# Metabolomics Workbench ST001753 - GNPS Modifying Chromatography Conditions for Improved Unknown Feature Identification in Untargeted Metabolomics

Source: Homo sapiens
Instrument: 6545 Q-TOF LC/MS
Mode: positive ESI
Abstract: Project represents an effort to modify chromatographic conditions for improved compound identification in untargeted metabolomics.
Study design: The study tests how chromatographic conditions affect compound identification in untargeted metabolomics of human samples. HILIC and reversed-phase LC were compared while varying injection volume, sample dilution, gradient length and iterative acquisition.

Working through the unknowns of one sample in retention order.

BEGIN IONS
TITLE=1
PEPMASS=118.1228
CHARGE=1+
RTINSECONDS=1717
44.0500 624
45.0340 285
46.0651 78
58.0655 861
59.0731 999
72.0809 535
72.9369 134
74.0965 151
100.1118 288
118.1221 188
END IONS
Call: Precursor loses H2O to 100.1118, C2H6O to 72.0809. [M+H]+ of C6H15NO, probably N,N-Diethylethanolamine, CCN(CC)CCO. Estimated probability 0.80.
Possible structures for C6H15NO [M+H]+ (probability): 80% N,N-Diethylethanolamine, CCN(CC)CCO; 20% not listed

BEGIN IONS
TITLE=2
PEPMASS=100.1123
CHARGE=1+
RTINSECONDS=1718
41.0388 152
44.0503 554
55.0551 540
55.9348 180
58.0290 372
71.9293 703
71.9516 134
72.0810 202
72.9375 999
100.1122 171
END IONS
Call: Precursor loses C2H4 to 72.0810, C2H7N to 55.0551, C4H8 to 44.0503, C3H9N to 41.0388. Ion C6H14N+, likely [M+H]+ of C6H13N; structure open. Much of the strong signal is not assigned to this ion.

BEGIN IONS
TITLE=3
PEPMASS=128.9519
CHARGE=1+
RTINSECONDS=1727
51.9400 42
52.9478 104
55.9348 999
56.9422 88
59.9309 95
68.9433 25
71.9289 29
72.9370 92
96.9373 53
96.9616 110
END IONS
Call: Likely inorganic or metal-containing ion. Estimated probability 0.80.

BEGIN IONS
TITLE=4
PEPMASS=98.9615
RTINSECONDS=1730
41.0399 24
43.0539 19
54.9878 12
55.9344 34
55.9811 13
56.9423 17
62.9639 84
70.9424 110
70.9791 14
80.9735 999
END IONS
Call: Likely inorganic or metal-containing ion. Estimated probability 0.80.

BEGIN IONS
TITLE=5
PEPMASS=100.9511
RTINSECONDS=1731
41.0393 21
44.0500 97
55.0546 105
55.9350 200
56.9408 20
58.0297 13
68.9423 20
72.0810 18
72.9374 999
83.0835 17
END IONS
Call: Formula: undetermined. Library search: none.

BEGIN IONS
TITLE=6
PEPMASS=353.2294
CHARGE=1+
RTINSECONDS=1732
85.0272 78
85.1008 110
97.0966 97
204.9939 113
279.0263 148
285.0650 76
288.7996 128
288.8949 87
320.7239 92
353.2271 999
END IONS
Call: By mass alone: 85.1008 C6H13+. Formula: undetermined. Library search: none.

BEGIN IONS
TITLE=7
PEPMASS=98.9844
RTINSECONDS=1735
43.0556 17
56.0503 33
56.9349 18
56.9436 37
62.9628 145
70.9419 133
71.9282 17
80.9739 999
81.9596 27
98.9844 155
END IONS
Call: Likely inorganic or metal-containing ion. Estimated probability 0.80.

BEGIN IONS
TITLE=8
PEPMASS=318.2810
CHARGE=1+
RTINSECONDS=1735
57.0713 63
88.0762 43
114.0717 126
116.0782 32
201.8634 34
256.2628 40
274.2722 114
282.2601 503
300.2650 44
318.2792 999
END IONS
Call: Precursor loses 2 H2O to 282.2601. By mass alone: 88.0762 C4H10NO+. Formula: undetermined. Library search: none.

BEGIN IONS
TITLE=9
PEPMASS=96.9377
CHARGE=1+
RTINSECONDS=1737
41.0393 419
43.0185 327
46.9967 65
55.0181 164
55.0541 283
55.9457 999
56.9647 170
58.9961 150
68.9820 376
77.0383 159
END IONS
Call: Formula: undetermined. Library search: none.

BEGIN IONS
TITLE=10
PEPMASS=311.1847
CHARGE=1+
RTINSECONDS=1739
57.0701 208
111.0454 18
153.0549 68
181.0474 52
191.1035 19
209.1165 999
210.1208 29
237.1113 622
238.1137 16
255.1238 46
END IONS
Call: Ion C17H27O5+, likely [M+H]+ of C17H26O5; structure open. This scan alone may not settle the call. Estimated probability 0.81.

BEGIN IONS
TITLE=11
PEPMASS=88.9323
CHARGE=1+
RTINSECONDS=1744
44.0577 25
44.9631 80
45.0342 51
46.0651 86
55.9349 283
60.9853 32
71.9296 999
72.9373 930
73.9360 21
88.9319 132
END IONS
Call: Likely inorganic or metal-containing ion. Estimated probability 0.80.

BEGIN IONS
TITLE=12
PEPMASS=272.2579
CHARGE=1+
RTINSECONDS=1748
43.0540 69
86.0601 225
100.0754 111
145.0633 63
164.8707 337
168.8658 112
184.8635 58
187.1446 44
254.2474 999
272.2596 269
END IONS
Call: Precursor loses H2O to 254.2474. Ion C16H34NO2+, likely [M+H]+ of C16H33NO2; structure open. Estimated probability 0.82.

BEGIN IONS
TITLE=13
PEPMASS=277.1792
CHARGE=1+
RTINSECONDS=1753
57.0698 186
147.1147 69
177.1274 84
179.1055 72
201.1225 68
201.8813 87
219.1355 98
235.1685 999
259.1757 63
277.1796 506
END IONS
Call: Precursor loses C2H2O to 235.1685. Best ion formula, uncertain: C17H25O3+. Estimated probability 0.80.

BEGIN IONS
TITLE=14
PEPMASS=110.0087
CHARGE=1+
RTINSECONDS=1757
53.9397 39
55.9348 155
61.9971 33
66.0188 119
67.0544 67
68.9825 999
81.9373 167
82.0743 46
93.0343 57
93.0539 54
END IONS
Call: Likely inorganic or metal-containing ion. Estimated probability 0.80.

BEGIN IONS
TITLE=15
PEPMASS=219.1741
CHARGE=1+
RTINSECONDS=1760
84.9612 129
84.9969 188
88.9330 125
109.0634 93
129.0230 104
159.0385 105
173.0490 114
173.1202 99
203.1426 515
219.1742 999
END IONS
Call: Best ion formula, uncertain: C15H23O+.
